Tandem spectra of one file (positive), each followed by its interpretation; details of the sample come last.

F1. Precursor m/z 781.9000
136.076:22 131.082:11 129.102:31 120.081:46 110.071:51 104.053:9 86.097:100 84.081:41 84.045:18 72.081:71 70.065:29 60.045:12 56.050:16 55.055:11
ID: No confident formula. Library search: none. Elutes at 4.7 min.

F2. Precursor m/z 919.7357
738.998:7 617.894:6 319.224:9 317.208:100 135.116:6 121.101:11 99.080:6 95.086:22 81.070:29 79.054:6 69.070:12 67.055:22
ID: Fragment formulas: 317.208 C18H30NaO3+, 81.070 C6H9+. Best ion formula, uncertain: C57H100NaO7+. Elutes at 11.6 min.

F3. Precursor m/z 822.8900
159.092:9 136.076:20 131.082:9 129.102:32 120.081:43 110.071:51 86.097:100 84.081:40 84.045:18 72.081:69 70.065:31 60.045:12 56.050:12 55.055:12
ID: No confident formula. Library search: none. Elutes at 4.7 min.

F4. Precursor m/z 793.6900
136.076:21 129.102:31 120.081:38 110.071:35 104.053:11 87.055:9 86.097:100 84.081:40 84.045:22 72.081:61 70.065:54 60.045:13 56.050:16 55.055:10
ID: No confident formula. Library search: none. Elutes at 4.6 min.

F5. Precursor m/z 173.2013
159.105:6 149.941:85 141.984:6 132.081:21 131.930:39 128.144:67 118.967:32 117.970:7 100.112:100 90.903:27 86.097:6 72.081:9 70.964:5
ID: Losses from the precursor: C2H7N to 128.144. Best ion formula, uncertain: C10H25N2+. This spectrum alone may not be enough to confirm it. Elutes at 8.4 min.

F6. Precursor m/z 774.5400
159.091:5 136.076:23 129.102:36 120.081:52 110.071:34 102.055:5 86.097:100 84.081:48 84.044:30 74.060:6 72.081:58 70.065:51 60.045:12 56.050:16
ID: No confident formula. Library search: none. Elutes at 4.6 min.

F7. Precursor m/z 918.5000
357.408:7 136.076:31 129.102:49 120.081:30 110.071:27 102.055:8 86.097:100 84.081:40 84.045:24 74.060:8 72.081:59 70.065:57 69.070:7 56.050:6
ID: No confident formula. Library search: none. Elutes at 5.3 min.

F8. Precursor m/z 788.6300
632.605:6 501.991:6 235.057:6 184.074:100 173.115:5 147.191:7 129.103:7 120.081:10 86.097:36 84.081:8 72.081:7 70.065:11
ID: No confident formula. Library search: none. Elutes at 6.9 min.

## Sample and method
MS platform: Q Exactive
Run type: blank
Title: ABX 3D Mouse Plates 22-28
